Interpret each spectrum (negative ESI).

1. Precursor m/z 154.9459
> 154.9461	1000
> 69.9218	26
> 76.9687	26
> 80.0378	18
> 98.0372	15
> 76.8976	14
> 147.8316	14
Likely inorganic or metal-containing ion. Observed at 14.2 min.

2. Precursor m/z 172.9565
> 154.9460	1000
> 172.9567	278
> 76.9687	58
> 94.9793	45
Likely inorganic or metal-containing ion. This scan alone may not settle the call. Observed at 14.8 min.

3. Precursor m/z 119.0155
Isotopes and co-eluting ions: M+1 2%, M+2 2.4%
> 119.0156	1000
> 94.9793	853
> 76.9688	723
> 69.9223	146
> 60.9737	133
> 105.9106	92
Likely inorganic or metal-containing ion. Observed at 15.1 min.

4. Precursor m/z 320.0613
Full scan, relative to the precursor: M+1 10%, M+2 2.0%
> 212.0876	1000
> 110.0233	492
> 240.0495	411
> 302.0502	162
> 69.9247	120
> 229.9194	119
Ion formula probably C11H14NO10-. Much of the strong signal is not assigned to this ion. Observed at 15.7 min.

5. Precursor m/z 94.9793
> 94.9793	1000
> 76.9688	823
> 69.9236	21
Likely inorganic or metal-containing ion. Observed at 16.7 min.

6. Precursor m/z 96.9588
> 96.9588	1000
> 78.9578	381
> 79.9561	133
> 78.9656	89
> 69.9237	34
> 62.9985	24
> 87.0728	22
Likely inorganic or metal-containing ion. Observed at 16.8 min.

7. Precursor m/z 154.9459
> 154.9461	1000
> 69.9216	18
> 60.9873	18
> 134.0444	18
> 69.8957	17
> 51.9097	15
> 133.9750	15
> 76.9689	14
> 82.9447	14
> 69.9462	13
Likely inorganic or metal-containing ion. Observed at 17.0 min.

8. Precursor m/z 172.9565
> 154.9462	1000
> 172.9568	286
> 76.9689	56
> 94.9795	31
Likely inorganic or metal-containing ion. This scan alone may not settle the call. Observed at 17.3 min.

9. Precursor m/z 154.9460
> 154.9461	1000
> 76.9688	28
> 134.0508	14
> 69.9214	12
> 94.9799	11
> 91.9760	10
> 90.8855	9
Likely inorganic or metal-containing ion. Observed at 18.3 min.

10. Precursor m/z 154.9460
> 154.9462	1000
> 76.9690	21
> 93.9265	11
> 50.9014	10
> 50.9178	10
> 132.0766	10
Likely inorganic or metal-containing ion. Observed at 20.8 min.

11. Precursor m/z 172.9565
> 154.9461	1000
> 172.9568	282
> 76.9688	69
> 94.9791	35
Likely inorganic or metal-containing ion. This scan alone may not settle the call. Observed at 21.2 min.

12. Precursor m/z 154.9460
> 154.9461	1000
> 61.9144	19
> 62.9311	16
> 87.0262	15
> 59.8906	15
Likely inorganic or metal-containing ion. Observed at 23.2 min.

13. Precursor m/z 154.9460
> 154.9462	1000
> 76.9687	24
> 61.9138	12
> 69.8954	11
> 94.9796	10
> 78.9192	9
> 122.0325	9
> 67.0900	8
Likely inorganic or metal-containing ion. Observed at 24.5 min.

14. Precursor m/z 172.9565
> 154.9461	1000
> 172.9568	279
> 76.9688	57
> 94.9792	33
Likely inorganic or metal-containing ion. This scan alone may not settle the call. Observed at 25.1 min.

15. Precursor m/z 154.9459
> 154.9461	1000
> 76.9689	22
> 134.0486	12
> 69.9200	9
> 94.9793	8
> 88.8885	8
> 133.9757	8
Likely inorganic or metal-containing ion. Observed at 27.0 min.

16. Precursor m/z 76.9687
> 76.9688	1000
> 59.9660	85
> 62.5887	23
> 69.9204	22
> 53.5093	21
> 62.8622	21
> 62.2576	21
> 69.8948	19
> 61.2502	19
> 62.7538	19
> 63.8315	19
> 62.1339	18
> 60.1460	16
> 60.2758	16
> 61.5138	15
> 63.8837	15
Likely inorganic or metal-containing ion. Observed at 27.2 min.

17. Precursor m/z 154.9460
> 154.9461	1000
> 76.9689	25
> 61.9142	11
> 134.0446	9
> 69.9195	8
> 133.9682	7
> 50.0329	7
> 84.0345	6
Likely inorganic or metal-containing ion. Observed at 28.3 min.

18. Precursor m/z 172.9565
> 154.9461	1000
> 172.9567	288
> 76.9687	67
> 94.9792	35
Likely inorganic or metal-containing ion. This scan alone may not settle the call. Observed at 29.0 min.

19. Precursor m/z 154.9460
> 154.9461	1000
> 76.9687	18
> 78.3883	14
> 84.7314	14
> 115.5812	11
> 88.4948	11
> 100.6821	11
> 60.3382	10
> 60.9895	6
Likely inorganic or metal-containing ion. This scan alone may not settle the call. Observed at 29.6 min.

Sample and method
Instrument: Thermo Q Exactive Orbitrap
Study design: Mouse pups with oxygen-induced retinopathy were given L-serine or vehicle by intraperitoneal injection from postnatal day 12 to 16. Retinas were collected at postnatal day 17 for metabolomics to test how serine supplementation changes retinal metabolism.
Material: internal standard mix
Run type: standard
This injection: sample source: Internal Std; chromatography: HILIC; SeQuant ZIC-pHILIC (150 x 2.1mm, 5um)
Project: Exogenous L-serine supply protects against retinopathy of prematurity in a murine model
